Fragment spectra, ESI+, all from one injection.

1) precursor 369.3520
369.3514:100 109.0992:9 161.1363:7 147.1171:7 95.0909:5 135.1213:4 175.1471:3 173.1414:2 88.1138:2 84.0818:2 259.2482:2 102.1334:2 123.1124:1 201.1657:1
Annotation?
Fragments with one fitting formula: 147.1171 C11H15+. Retention time: 8.1 min.

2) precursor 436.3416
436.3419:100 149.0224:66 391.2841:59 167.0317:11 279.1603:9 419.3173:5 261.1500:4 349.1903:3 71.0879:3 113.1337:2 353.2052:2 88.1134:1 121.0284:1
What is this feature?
Composition C26H46NO4+; not identified further. This scan alone may not settle the call. Retention time: 8.1 min.

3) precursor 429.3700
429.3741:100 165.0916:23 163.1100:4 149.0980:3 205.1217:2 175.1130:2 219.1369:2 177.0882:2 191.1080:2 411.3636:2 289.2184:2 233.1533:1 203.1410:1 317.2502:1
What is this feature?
Composition C29H49O2+; not identified further. This scan alone may not settle the call. Retention time: 7.9 min.
Candidates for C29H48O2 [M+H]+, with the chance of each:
  Cc1c(C)c2c(c(C)c1O)C=CC(C)(CCCC(C)CCCC(C)CCCC(C)C)O2 0.22
  C=C(C)C(CCC(C)CCCC(C)C)CCC1(C)CCc2c(C)c(O)c(C)c(C)c2O1 0.03
  something else 0.75
Assigned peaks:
  429.3741 = C29H49O2+ (precursor)
  411.3636 = C29H47O+ (loss of H2O)
  233.1533 = C15H21O2+
  219.1369 = C14H19O2+
  205.1217 = C13H17O2+
  165.0916 = C10H13O2+

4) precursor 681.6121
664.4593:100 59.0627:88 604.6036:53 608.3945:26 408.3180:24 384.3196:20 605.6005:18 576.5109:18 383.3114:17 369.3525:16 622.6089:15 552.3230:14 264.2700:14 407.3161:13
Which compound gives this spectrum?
Composition C41H81N2O5+; not identified further. This ion alone may not settle the call. Retention time: 8.5 min.

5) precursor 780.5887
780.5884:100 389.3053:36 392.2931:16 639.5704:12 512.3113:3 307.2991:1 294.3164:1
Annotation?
A weak lead: PE O-40:5, C45H82NO7P, [M+H]+. Retention time: 7.6 min.
Assigned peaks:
  780.5884 = C45H83NO7P+ (precursor)
  639.5704 = C43H75O3+
  512.3113 = C27H47NO6P+
  389.3053 = C25H41O3+

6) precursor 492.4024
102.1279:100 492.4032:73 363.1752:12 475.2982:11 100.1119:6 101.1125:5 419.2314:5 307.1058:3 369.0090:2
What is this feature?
Ranked ion formulas (unconfirmed): C30H54NO4+ (score 0.49, explains 43%). Fragments with one fitting formula: 102.1279 C6H16N+, 100.1119 C6H14N+. Retention time: 7.9 min.

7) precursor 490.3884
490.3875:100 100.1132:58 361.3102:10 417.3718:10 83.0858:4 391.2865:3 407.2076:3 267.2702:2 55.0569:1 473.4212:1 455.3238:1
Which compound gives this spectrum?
Tentative composition C30H52NO4+. This scan alone may not settle the call. Retention time: 8.4 min.

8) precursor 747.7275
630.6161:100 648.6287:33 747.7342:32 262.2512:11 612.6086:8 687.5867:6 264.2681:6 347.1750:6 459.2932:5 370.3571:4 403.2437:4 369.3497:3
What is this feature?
A weak lead: Cer 48:3;O2, C48H91NO3, [M+NH4]+. Retention time: 8.5 min.
Assigned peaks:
  747.7342 = C48H95N2O3+ (precursor)
  648.6287 = C42H82NO3+ (loss of C6H13N)
  630.6161 = C42H80NO2+
  264.2681 = C18H34N+

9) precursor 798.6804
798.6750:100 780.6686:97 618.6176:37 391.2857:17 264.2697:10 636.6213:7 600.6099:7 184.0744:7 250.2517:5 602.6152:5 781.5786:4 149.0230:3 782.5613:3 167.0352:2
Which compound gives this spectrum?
Mass differences fit H2O to 780.6686, C6H12O6 to 618.6176. Retention time: 8.2 min.

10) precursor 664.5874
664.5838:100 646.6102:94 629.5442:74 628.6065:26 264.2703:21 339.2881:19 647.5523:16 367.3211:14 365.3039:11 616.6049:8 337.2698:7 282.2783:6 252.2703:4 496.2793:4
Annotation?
Composition C41H78NO5+; not identified further. This scan alone may not settle the call. Retention time: 8.2 min.

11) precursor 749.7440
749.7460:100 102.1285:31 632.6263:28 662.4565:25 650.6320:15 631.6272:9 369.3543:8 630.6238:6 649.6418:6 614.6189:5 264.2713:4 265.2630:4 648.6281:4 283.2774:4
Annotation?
Fragments with one fitting formula: 102.1285 C6H16N+. Retention time: 8.5 min.

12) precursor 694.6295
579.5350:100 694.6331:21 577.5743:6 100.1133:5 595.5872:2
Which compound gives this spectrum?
Tentative composition C43H84NO5+. Retention time: 8.0 min.
Assigned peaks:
  694.6331 = C43H84NO5+ (precursor)
  579.5350 = C37H71O4+
  577.5743 = C42H73+

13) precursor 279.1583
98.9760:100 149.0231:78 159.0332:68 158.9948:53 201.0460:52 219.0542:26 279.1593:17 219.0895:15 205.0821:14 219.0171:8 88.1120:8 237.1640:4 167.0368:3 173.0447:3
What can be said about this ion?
Tentative composition C16H23O4+. May be an in-source fragment. Some main peaks are unassigned, so the spectrum may be mixed. Retention time: 7.8 min.

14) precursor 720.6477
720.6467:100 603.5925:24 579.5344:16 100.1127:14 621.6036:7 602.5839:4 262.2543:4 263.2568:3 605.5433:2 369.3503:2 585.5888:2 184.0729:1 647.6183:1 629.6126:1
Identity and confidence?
Tentative composition C45H86NO5+. Retention time: 8.1 min.
Candidates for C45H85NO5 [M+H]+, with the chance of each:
  CCCCCCCCC=CCCCCCCCC(=O)OCC(COCCN(CC)CC)OC(=O)CCCCCCCC=CCCCCCCCC 0.25
  something else 0.75
Assigned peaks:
  720.6467 = C45H86NO5+ (precursor)
  579.5344 = C37H71O4+
  369.3503 = C27H45+
  262.2543 = C18H32N+
  100.1127 = C6H14N+

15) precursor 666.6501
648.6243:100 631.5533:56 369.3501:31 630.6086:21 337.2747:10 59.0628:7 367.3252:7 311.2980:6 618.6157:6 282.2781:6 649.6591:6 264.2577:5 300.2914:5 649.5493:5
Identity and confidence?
Likely inorganic or metal-containing ion. This scan alone may not settle the call. Retention time: 8.3 min.

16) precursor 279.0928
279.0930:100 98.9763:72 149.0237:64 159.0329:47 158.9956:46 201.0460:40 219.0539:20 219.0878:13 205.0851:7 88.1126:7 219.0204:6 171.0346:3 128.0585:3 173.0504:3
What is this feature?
Composition C18H16OP+; not identified further. Some main peaks are unassigned, so the spectrum may be mixed. Retention time: 7.9 min.

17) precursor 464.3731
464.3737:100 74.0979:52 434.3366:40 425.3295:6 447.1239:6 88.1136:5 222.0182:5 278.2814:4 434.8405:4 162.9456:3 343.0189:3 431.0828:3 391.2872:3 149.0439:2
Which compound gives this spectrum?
Tentative composition C28H50NO4+. This scan alone may not settle the call. Retention time: 8.3 min.

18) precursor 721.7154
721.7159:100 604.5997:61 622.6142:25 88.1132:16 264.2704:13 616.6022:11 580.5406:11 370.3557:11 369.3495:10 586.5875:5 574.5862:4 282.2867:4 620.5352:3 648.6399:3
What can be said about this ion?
Ranked ion formulas (unconfirmed): C46H93N2O3+ (score 0.17, explains 42%). Retention time: 8.4 min.

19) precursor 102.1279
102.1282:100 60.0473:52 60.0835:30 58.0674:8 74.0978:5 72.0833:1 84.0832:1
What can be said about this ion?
Tentative composition C6H16N+. Retention time: 7.8 min.

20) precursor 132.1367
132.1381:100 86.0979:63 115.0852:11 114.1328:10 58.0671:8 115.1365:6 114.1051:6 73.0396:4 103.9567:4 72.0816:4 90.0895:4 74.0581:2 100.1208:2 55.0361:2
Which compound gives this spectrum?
Fragments with one fitting formula: 72.0816 C4H10N+. Retention time: 7.9 min.

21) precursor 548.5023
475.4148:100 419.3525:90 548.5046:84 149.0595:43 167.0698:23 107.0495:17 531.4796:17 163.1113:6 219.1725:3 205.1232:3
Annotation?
[M+NH4]+ of C35H62O3; probably Irganox 1076, CCCCCCCCCCCCCCCCCCOC(=O)CCc1cc(C(C)(C)C)c(O)c(C(C)(C)C)c1 or a near isomer. Class: Fatty Acyls. Retention time: 8.1 min.
Candidates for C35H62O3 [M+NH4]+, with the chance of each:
  Irganox 1076, CCCCCCCCCCCCCCCCCCOC(=O)CCc1cc(C(C)(C)C)c(O)c(C(C)(C)C)c1 0.39
  octadecyl 3-(2,3-ditert-butyl-4-hydroxyphenyl)propanoate, CCCCCCCCCCCCCCCCCCOC(=O)CCc1ccc(O)c(C(C)(C)C)c1C(C)(C)C 0.03
  something else 0.58
Assigned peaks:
  548.5046 = C35H66NO3+ (precursor)
  531.4796 = C35H63O3+ (loss of NH3)
  475.4148 = C31H55O3+ (loss of C4H11N)
  419.3525 = C27H47O3+
  167.0698 = C9H11O3+
  163.1113 = C11H15O+
  149.0595 = C9H9O2+
  107.0495 = C7H7O+

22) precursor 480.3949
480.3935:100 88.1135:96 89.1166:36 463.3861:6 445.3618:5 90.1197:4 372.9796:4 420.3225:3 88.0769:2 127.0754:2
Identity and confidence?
Tentative composition C29H52NO4+. The selected precursor is its M+2 isotope peak. Retention time: 8.3 min.

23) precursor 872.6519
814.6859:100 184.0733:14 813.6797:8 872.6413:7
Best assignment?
Tentative composition C50H92NNaO7P+. Some main peaks are unassigned, so the spectrum may be mixed. Retention time: 7.6 min.

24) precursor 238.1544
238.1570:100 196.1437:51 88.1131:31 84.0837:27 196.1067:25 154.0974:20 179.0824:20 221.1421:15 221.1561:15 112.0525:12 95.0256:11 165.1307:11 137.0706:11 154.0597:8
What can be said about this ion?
Mass differences fit C2H2O to 196.1437, C3H9N to 179.0824. Fragments with one fitting formula: 154.0974 C7H12N3O+. Retention time: 8.5 min.

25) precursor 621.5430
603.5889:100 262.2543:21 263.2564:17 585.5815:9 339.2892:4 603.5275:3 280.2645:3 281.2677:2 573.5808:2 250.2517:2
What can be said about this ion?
Tentative composition C39H73O5+. Some main peaks are unassigned, so the spectrum may be mixed. Retention time: 8.1 min.

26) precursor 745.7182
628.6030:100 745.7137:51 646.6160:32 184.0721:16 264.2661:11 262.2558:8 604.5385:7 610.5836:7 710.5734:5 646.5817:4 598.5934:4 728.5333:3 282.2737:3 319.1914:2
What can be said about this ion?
Ranked ion formulas (unconfirmed): C48H93N2O3+ (score 0.10, explains 39%). Retention time: 8.1 min.

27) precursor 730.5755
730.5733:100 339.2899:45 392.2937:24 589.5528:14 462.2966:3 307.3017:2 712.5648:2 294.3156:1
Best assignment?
A weak lead: PE O-36:2, C41H80NO7P, [M+H]+. Retention time: 7.7 min.
Assigned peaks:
  730.5733 = C41H81NO7P+ (precursor)
  589.5528 = C39H73O3+
  462.2966 = C23H45NO6P+
  339.2899 = C21H39O3+

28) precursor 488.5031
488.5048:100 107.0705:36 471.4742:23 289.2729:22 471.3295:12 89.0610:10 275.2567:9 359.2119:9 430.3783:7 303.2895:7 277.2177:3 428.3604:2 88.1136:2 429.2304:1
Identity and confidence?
Tentative composition C30H66NO3+. This scan alone may not settle the call. Retention time: 8.0 min.

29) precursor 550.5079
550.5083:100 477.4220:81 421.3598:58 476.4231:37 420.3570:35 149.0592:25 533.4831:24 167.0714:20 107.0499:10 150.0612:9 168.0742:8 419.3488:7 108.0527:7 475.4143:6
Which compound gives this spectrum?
Ranked ion formulas (unconfirmed): C37H64N3+ (score 0.75, explains 44%). If C37H64N3+: peaks explained: 533.4831 C37H61N2+, 477.4220 C33H53N2+, 476.4231 C34H54N+, 421.3598 C29H45N2+. Mass differences fit NH3 to 533.4831. Retention time: 8.1 min.

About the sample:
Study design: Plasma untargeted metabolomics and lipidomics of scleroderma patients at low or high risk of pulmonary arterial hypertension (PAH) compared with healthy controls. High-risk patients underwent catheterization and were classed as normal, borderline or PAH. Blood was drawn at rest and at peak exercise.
Run type: pooled QC
Method: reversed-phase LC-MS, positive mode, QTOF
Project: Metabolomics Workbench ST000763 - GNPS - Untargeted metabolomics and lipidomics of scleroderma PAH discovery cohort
